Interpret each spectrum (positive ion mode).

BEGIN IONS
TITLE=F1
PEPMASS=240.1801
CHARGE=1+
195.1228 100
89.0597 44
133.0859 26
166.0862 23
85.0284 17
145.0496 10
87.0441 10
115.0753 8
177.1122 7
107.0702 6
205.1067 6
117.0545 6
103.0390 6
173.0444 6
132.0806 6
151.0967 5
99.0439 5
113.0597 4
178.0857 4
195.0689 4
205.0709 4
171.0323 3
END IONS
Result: C10H26NO5+; most likely C10H22O5 as [M+NH4]+. No structure assigned. RT = 34 s.
Fragment ions: 85.0284 C4H5O2+; 87.0441 C4H7O2+; 89.0597 C4H9O2+; 99.0439 C5H7O2+; 103.0390 C4H7O3+; 107.0702 C4H11O3+; 113.0597 C6H9O2+; 115.0753 C6H11O2+; 117.0545 C5H9O3+; 151.0967 C6H15O4+ loss of C4H11NO; 177.1122 C8H17O4+ loss of C2H9NO; 195.1228 C8H19O5+ loss of C2H7N
Possible structures for C10H22O5 [M+NH4]+ (probability): 3,6,9,12-Tetraoxatetradecan-1-ol, CCOCCOCCOCCOCCO: 43%; none of these: 57%

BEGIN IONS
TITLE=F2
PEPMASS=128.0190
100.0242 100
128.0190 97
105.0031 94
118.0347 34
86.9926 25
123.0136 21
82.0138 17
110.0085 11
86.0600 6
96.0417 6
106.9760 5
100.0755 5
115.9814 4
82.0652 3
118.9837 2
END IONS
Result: Reads as magnesium adduct ion (MgC3H6NO3+). RT = 21 s

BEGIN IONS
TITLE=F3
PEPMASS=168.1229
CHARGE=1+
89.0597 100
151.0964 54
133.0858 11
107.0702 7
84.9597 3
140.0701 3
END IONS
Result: [M+NH4]+ of C6H14O4, probably Triethylene glycol, OCCOCCOCCO. Likely class: Organooxygen compounds. RT = 38 s.
Fragment ions: 89.0597 C4H9O2+ loss of C2H9NO2; 107.0702 C4H11O3+ loss of C2H7NO; 133.0858 C6H13O3+ loss of H2O + NH3; 151.0964 C6H15O4+ loss of NH3
Possible structures for C6H14O4 [M+NH4]+ (probability): Triethylene glycol, OCCOCCOCCO: 81%; none of these: 19%

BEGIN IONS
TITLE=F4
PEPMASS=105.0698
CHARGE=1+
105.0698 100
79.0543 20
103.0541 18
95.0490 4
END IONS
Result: The ion is C8H9+. RT = 38 s

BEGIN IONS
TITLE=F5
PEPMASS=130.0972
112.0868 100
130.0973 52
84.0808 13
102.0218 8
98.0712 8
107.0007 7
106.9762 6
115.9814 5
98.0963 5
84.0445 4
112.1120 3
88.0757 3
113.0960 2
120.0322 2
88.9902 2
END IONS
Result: The ion is C5H12N3O+. This scan alone may not settle the call. RT = 19 s.
Fragment ions: 98.0712 C4H8N3+ loss of CH4O; 112.0868 C5H10N3+ loss of H2O; 130.0973 C5H12N3O+ precursor

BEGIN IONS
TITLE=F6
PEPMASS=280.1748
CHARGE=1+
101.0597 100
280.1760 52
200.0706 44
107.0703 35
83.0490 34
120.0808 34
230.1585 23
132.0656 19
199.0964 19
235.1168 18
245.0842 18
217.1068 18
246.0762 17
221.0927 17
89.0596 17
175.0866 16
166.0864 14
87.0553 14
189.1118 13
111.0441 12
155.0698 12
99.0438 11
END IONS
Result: Ion formula probably C12H26NO6+. RT = 42 s.
Fragment ions: 83.0490 C5H7O+; 89.0596 C4H9O2+; 99.0438 C5H7O2+; 101.0597 C5H9O2+; 107.0703 C4H11O3+; 111.0441 C6H7O2+; 166.0864 C9H12NO2+; 189.1118 C9H17O4+ loss of C3H9NO2; 199.0964 C10H15O4+ loss of C2H11NO2; 217.1068 C10H17O5+ loss of C2H9NO; 235.1168 C10H19O6+ loss of C2H7N; 280.1760 C12H26NO6+ precursor

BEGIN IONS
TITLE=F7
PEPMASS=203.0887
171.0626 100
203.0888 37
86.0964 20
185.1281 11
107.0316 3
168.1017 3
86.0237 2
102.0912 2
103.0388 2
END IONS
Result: Losses from the precursor: CH4O to 171.0626. RT = 27 s

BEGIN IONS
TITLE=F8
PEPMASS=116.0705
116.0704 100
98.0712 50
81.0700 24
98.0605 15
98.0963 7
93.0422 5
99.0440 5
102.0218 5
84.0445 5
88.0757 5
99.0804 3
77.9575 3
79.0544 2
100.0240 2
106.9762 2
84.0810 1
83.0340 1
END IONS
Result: The ion is C5H10NO2+. RT = 21 s

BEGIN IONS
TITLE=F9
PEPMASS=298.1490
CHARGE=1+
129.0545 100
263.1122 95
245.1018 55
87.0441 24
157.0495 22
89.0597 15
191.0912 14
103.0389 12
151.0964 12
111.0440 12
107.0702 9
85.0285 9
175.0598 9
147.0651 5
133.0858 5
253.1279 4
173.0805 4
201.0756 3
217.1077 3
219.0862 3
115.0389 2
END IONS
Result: Ion formula probably C11H24NO8+. This spectrum alone may not be enough to confirm it. RT = 40 s.
Fragment ions: 85.0285 C4H5O2+; 87.0441 C4H7O2+; 89.0597 C4H9O2+; 103.0389 C4H7O3+; 107.0702 C4H11O3+; 111.0440 C6H7O2+; 129.0545 C6H9O3+; 133.0858 C6H13O3+; 147.0651 C6H11O4+; 151.0964 C6H15O4+; 157.0495 C7H9O4+; 191.0912 C8H15O5+; 245.1018 C11H17O6+ loss of 2 H2O + NH3; 253.1279 C10H21O7+ loss of CH3NO; 263.1122 C11H19O7+ loss of H2O + NH3
Possible structures for C11H20O8 [M+NH4]+ (probability): O=COCCOCCOCCOCCOCC(=O)O (in silico): 14%; none of these: 86%

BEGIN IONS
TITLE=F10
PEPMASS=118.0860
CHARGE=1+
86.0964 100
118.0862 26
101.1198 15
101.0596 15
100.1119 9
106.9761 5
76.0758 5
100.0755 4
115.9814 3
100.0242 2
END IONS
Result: The ion is C5H12NO2+. RT = 19 s

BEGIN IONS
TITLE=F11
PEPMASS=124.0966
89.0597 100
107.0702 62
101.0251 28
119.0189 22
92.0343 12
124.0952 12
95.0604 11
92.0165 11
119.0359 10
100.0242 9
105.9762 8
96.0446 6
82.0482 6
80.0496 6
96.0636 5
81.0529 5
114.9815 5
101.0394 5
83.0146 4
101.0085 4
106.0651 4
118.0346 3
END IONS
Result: Ion formula probably C4H14NO3+. RT = 21 s.
Fragment ions: 89.0597 C4H9O2+ loss of H2O + NH3; 107.0702 C4H11O3+ loss of NH3; 124.0952 C4H14NO3+ precursor

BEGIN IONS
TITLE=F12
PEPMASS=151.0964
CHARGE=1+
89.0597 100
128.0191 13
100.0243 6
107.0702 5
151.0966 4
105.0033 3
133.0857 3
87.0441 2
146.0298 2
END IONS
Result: [M+H]+ of C6H14O4, probably Triethylene glycol, OCCOCCOCCO. Likely class: Organooxygen compounds. RT = 43 s.
Fragment ions: 89.0597 C4H9O2+ loss of C2H6O2; 107.0702 C4H11O3+ loss of C2H4O; 151.0966 C6H15O4+ precursor
Possible structures for C6H14O4 [M+H]+ (probability): Triethylene glycol, OCCOCCOCCO: 80%; none of these: 20%

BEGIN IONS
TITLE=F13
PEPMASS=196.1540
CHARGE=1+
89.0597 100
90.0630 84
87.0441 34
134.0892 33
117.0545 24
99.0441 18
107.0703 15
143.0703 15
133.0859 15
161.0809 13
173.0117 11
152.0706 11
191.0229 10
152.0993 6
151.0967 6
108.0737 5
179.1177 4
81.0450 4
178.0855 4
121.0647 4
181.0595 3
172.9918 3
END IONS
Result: Ion formula probably C8H22NO4+. RT = 30 s

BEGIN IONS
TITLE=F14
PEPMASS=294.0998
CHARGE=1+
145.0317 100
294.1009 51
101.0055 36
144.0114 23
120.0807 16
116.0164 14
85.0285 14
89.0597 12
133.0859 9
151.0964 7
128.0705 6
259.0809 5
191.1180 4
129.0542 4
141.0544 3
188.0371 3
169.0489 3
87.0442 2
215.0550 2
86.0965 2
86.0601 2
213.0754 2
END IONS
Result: Tentative formulas, best first: C11H20NO6S+, score 0.83. If right, neutral C11H19NO6S, [M+H]+. If C11H20NO6S+: main product ions: 151.0964 C6H15O4+, 145.0317 C6H9O2S+, 144.0114 C5H6NO2S+, 133.0859 C6H13O3+, 128.0705 C6H10NO2+, 120.0807 C8H10N+, 116.0164 C4H6NOS+, 101.0055 C4H5OS+, 89.0597 C4H9O2+, 85.0285 C4H5O2+. RT = 33 s

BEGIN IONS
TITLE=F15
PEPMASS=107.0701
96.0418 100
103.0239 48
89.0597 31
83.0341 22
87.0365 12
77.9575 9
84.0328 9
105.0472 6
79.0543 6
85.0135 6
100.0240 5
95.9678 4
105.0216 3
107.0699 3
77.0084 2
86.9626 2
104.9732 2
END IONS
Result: C4H11O3+; most likely C4H10O3 as [M+H]+. No structure assigned. Some main peaks are unassigned, so the spectrum may be mixed. RT = 23 s

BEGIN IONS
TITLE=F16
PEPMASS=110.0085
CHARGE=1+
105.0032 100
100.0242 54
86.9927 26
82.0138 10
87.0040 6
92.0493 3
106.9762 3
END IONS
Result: Reads as magnesium adduct ion (MgC3H4NO2+). RT = 21 s

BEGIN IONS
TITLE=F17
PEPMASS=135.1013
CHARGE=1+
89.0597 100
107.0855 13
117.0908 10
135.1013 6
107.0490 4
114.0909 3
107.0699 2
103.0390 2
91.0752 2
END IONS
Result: [M+H]+ of C6H14O3, probably 2-(2-Ethoxyethoxy)ethanol, CCOCCOCCO. Likely class: Organooxygen compounds. RT = 44 s.
Fragment ions: 89.0597 C4H9O2+ loss of C2H6O; 117.0908 C6H13O2+ loss of H2O; 135.1013 C6H15O3+ precursor
Possible structures for C6H14O3 [M+H]+ (probability): 2-(2-Ethoxyethoxy)ethanol, CCOCCOCCO: 79%; none of these: 21%

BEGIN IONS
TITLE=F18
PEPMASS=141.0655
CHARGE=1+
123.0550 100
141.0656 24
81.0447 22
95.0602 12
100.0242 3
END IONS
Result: [M+H]+ of C6H8N2O2; best candidate, uncertain: imidazole propionate, O=C(O)CCc1c[nH]cn1. Likely class: Azoles. RT = 19 s.
Fragment ions: 81.0447 C4H5N2+ loss of C2H4O2; 95.0602 C5H7N2+ loss of CH2O2; 123.0550 C6H7N2O+ loss of H2O; 141.0656 C6H9N2O2+ precursor
Possible structures for C6H8N2O2 [M+H]+ (probability): imidazole propionate, O=C(O)CCc1c[nH]cn1: 53%; 2-(1,2-dihydropyrazin-2-yl)acetic acid, O=C(O)CC1C=NC=CN1: 5%; none of these: 42%

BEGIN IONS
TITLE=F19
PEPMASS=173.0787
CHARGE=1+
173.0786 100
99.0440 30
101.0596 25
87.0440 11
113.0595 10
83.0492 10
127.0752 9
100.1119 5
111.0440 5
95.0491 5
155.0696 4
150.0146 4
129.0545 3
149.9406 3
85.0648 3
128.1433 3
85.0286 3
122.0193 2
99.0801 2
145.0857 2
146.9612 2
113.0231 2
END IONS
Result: Ion formula probably C6H14NaO4+. This spectrum alone may not be enough to confirm it. RT = 44 s.
Fragment ions: 83.0492 C5H7O+ loss of CH7NaO3; 85.0286 C4H5O2+ loss of C2H9NaO2; 85.0648 C5H9O+ loss of CH5NaO3; 87.0440 C4H7O2+ loss of C2H7NaO2; 95.0491 C6H7O+ loss of H7NaO3; 99.0440 C5H7O2+ loss of CH7NaO2; 99.0801 C6H11O+ loss of H3NaO3; 101.0596 C5H9O2+ loss of CH5NaO2; 113.0595 C6H9O2+ loss of H5NaO2; 173.0786 C6H14NaO4+ precursor

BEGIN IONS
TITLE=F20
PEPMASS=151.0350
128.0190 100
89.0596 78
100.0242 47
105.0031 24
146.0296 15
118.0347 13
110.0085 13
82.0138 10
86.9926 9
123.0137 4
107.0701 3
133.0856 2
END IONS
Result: Reads as magnesium adduct ion (MgC5H7N2O2+). This scan alone may not settle the call. RT = 20 s

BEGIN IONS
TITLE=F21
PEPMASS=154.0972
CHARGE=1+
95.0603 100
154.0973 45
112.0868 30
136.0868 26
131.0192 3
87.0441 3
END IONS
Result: [M+H]+ of C7H11N3O, probably N-Acetylhistamine, CC(=O)NCCc1c[nH]cn1. RT = 22 s.
Fragment ions: 95.0603 C5H7N2+ loss of C2H5NO; 112.0868 C5H10N3+ loss of C2H2O; 136.0868 C7H10N3+ loss of H2O; 154.0973 C7H12N3O+ precursor
Possible structures for C7H11N3O [M+H]+ (probability): N-Acetylhistamine, CC(=O)NCCc1c[nH]cn1: 88%; none of these: 12%

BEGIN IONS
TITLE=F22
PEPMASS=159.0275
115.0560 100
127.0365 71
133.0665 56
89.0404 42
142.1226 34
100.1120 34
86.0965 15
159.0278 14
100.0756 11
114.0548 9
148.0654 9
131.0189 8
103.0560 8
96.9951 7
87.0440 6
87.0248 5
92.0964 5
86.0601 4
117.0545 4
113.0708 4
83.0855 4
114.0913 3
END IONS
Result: Ion formula probably C5H4N4NaO+. Another ion of the same compound would help confirm this. Some main peaks are unassigned, so the spectrum may be mixed. RT = 23 s

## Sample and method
Sample origin: Homo sapiens
Acquired on: Q Exactive
Material: tooth powder
Clinical group: no disease reported
Method: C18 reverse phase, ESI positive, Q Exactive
Extract: methanol-water (1:1)
Project: phase2 1000 teeth
Keywords: Teeth, Stains
MassIVE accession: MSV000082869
